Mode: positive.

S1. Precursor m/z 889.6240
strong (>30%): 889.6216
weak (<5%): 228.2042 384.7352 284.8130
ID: Ion formula probably C46H90NaO14+. A better scan would help confirm this. Retention time: 9.7 min.

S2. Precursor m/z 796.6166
strong (>30%): 227.2001 [C14H27O2+]
medium (5-30%): 228.2034 796.6143 [precursor]
ID: [M+NH4]+ of C42H82O12; probably CCCCCCCCCCCC(=O)OCCOCCOCCOCCOCCOCCOCCOCCOCCOC(=O)CCCCCCCCCCC or a near isomer. Class: Glycerolipids. Retention time: 9.8 min.
Ranked candidates for C42H82O12 [M+NH4]+: CCCCCCCCCCCC(=O)OCCOCCOCCOCCOCCOCCOCCOCCOCCOC(=O)CCCCCCCCCCC 0.73; something else 0.27

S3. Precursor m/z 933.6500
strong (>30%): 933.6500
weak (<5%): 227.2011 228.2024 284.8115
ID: Ion formula probably C48H94NaO15+. This ion alone may not settle the call. Retention time: 9.7 min.

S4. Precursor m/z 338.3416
strong (>30%): 83.0854 [C6H11+] 97.1010 [C7H13+] 135.1167 [C10H15+] 121.1006 [C9H13+] 338.3414 [precursor] 107.0851 [C8H11+] 95.0856 [C7H11+] 149.1317 [C11H17+ loss of C11H27NO] 93.0698 [C7H9+] 100.0754 [C5H10NO+] 114.0911 [C6H12NO+] 97.0643 [C6H9O+] 111.0798 [C7H11O+] 69.0700 [C5H9+] 109.1007 [C8H13+] 128.1062 [C7H14NO+] 111.1164 [C8H15+] 303.3051 321.3145 [C22H41O+ loss of NH3] 139.1109 [C9H15O+ loss of C13H29N] 163.1480 [C12H19+ loss of C10H25NO] 125.0957 [C8H13O+]
ID: Ion C22H44NO+, likely [M+H]+ of C22H43NO; structure open. Class: Fatty Acyls. Retention time: 9.2 min.

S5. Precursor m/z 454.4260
strong (>30%): 270.3148 [C18H40N+ loss of C10H16O3] 166.1218 [C10H16NO+] 138.1273 [C9H16N+] 184.1325 [C10H18NO2+]
medium (5-30%): 271.3181 436.4138 [C28H54NO2+ loss of H2O] 408.4231 268.2986 [C18H38N+ loss of C10H18O3] 167.1236 409.4271 139.1305 71.0854 [C5H11+] 413.2624 437.4127 185.1371
weak (<5%): 184.8902 81.0692 122.1066
ID: Tentatively 10-(octadecylamino)-10-oxodecanoic acid, CCCCCCCCCCCCCCCCCCNC(=O)CCCCCCCCC(=O)O or a related isomer (C28H55NO3, [M+H]+). Class: Fatty Acyls. Retention time: 9.2 min.
Ranked candidates for C28H55NO3 [M+H]+: 10-(octadecylamino)-10-oxodecanoic acid, CCCCCCCCCCCCCCCCCCNC(=O)CCCCCCCCC(=O)O 0.69; something else 0.31

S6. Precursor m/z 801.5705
strong (>30%): 801.5709 [precursor]
weak (<5%): 227.2004 [C14H27O2+] 228.2038
ID: Tentatively CCCCCCCCCCCC(=O)OCCOCCOCCOCCOCCOCCOCCOCCOCCOC(=O)CCCCCCCCCCC or a related isomer (C42H82O12, [M+Na]+). Class: Glycerolipids. This ion alone may not settle the call. Retention time: 9.8 min.

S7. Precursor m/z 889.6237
strong (>30%): 889.6237 [precursor]
weak (<5%): 227.2005 [C14H27O2+] 228.2036
ID: Ion formula probably C46H90NaO14+. A better scan would help confirm this. Retention time: 9.7 min.
Ranked candidates for C46H90O14 [M+Na]+: CCCCCCCCCCCC(=O)OCCOCCOCCOCCOCCOCCOCCOCCOCCOCCOCCOC(=O)CCCCCCCCCCC 0.29; something else 0.71

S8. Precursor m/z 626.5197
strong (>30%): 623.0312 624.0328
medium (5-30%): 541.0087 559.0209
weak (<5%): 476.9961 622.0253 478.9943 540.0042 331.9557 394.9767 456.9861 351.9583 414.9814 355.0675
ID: Ion formula probably C33H72NO9+. Some main peaks are unassigned, so the spectrum may be mixed. Retention time: 9.2 min.

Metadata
Source given for the study: Marine Sediment
Instrument: impact
This injection: extract: 50% methanol; material: marine reef sediment; method: C18 RP-UHPLC, positive mode, Bruker maXis Impact
Study: SEED Sediment Samples Dec 2018
Tags: Marine Sediment, Reef, Soil
